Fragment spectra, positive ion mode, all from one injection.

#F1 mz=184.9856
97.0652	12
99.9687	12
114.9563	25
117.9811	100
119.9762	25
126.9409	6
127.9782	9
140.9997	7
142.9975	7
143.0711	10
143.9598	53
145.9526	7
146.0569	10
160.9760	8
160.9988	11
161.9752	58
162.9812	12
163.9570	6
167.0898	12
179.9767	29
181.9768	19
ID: Reads as inorganic or metal-containing ion. This scan alone may not settle the call. RT 13.1 min.

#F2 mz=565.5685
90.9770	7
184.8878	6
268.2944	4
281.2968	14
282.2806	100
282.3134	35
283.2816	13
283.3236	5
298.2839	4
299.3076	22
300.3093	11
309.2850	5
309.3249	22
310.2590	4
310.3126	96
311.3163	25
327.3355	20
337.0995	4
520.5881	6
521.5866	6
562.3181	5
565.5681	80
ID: Tentatively N-[2-(hexadecanoylamino)ethyl]octadecanamide, CCCCCCCCCCCCCCCCCC(=O)NCCNC(=O)CCCCCCCCCCCCCCC or a related isomer (C36H72N2O2, [M+H]+). This scan alone may not settle the call. RT 13.1 min.
Peak formulas, by exact mass: m/z 565.5681 precursor; m/z 327.3355 C20H43N2O+; m/z 310.3126 C20H40NO+; m/z 309.3249 C20H41N2+; m/z 299.3076 C18H39N2O+; m/z 282.3134 C19H40N+; m/z 282.2806 C18H36NO+; m/z 281.2968 C18H37N2+
Possible structures for C36H72N2O2 [M+H]+ (probability): N-[2-(hexadecanoylamino)ethyl]octadecanamide, CCCCCCCCCCCCCCCCCC(=O)NCCNC(=O)CCCCCCCCCCCCCCC 69%; not listed 31%

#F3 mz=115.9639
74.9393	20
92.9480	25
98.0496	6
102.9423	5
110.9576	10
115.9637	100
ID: Reads as inorganic or metal-containing ion. RT 12.9 min.

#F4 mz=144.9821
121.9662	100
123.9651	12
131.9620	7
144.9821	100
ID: Reads as inorganic or metal-containing ion. RT 13.1 min.

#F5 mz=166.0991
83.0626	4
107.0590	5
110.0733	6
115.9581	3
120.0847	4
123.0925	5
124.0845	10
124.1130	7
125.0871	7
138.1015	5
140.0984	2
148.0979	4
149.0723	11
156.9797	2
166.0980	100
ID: Ion formula probably C8H12N3O+. This scan alone may not settle the call. RT 13.2 min.

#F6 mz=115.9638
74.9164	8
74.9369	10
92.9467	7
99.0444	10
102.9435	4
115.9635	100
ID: Reads as inorganic or metal-containing ion. This scan alone may not settle the call. RT 12.9 min.

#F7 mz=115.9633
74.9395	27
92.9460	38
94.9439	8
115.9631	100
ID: Reads as inorganic or metal-containing ion. RT 12.9 min.

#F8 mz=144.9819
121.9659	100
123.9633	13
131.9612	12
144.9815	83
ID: Reads as inorganic or metal-containing ion. RT 13.2 min.

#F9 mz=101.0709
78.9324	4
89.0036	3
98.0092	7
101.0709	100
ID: Ion formula probably C4H9N2O+. This scan alone may not settle the call. RT 13.3 min.

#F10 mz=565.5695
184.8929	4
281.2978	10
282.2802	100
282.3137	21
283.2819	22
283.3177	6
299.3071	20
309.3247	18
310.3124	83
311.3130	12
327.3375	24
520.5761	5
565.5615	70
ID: [M+H]+ of C36H72N2O2; probably N-[2-(hexadecanoylamino)ethyl]octadecanamide, CCCCCCCCCCCCCCCCCC(=O)NCCNC(=O)CCCCCCCCCCCCCCC or a near isomer. RT 13.1 min.
Peak formulas, by exact mass: m/z 565.5615 precursor; m/z 327.3375 C20H43N2O+; m/z 310.3124 C20H40NO+; m/z 309.3247 C20H41N2+; m/z 299.3071 C18H39N2O+; m/z 282.3137 C19H40N+; m/z 282.2802 C18H36NO+
Possible structures for C36H72N2O2 [M+H]+ (probability): N-[2-(hexadecanoylamino)ethyl]octadecanamide, CCCCCCCCCCCCCCCCCC(=O)NCCNC(=O)CCCCCCCCCCCCCCC 71%; not listed 29%

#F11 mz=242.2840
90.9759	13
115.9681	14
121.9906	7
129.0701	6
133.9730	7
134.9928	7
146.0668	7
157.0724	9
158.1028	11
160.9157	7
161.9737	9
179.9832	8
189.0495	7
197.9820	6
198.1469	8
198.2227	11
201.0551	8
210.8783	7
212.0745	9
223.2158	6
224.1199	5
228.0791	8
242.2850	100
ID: Ion formula probably C16H36N+. RT 13.2 min.

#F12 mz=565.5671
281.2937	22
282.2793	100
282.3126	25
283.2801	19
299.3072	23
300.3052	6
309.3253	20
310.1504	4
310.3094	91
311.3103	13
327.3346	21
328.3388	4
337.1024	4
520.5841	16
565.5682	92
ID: [M+H]+ of C36H72N2O2; probably N-[2-(hexadecanoylamino)ethyl]octadecanamide, CCCCCCCCCCCCCCCCCC(=O)NCCNC(=O)CCCCCCCCCCCCCCC or a near isomer. RT 13.1 min.
Peak formulas, by exact mass: m/z 565.5682 precursor; m/z 327.3346 C20H43N2O+; m/z 310.3094 C20H40NO+; m/z 309.3253 C20H41N2+; m/z 299.3072 C18H39N2O+; m/z 282.3126 C19H40N+; m/z 282.2793 C18H36NO+; m/z 281.2937 C18H37N2+
Possible structures for C36H72N2O2 [M+H]+ (probability): N-[2-(hexadecanoylamino)ethyl]octadecanamide, CCCCCCCCCCCCCCCCCC(=O)NCCNC(=O)CCCCCCCCCCCCCCC 71%; not listed 29%

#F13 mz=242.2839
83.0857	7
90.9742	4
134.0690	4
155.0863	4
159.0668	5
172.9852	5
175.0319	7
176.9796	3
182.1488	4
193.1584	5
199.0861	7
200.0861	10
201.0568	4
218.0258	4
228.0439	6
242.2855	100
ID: Ion formula probably C16H36N+. This scan alone may not settle the call. RT 13.1 min.

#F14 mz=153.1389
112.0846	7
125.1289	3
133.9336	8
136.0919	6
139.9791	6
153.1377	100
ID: Ion formula probably C9H17N2+. This scan alone may not settle the call. RT 12.9 min.

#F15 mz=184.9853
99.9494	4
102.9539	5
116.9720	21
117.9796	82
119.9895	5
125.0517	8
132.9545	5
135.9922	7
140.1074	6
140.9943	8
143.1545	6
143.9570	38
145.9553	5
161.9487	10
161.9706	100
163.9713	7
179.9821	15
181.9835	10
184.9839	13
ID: Reads as inorganic or metal-containing ion. RT 13.1 min.

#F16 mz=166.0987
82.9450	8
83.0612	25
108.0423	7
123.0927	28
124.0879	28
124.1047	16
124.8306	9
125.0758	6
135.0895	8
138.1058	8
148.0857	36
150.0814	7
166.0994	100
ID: Neutral losses: C2H2O to 124.0879, HNCO to 123.0927. Fragments with one fitting formula: 123.0927 C7H11N2+, 83.0612 C4H7N2+. Formula candidates: C8H12N3O+ (score 0.44, explains 48%). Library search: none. RT 13.1 min.

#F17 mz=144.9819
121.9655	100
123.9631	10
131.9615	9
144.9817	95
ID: Reads as inorganic or metal-containing ion. RT 13.2 min.

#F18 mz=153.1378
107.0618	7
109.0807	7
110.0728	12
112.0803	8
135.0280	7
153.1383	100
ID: Ion formula probably C9H17N2+. This scan alone may not settle the call. RT 12.9 min.

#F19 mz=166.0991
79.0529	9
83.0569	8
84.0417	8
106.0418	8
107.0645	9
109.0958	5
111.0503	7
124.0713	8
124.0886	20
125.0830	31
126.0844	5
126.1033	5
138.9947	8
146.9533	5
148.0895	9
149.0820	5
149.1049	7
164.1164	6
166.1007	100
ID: Neutral losses: H2O to 148.0895, C2H2O to 124.0886. No formula scored well. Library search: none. RT 13.3 min.

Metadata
Species: Citrus sinensis
MS platform: maXis 4G
Preparation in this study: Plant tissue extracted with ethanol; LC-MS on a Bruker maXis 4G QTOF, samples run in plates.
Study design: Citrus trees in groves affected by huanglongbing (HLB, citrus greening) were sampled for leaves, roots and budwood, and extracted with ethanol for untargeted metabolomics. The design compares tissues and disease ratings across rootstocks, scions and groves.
This injection: health: Sick; material: Roots; strain: Ruby Red; genotype: rootstock: 897 (Cleo x Flying Dragon Trifoliate); hlb disease rating: 4
Project: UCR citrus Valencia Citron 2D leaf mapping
